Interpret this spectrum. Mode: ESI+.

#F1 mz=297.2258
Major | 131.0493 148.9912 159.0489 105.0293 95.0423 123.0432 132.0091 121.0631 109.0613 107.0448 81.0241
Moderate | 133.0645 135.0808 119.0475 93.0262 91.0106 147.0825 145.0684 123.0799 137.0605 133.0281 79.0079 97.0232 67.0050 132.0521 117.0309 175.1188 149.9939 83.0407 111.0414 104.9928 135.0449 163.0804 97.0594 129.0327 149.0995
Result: No formula scored well. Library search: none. Elutes at 3.2 min.

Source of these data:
MS platform: impact HD
Extract: methanol; C18 solid phase extraction
Run type: medium control
Material: culture supernatant (exometabolome)
Study: Pseudo-nitzschia multistriata
Keywords: Pseudo-nitzschia, Natural Products, Endometabolome, Exometabolome
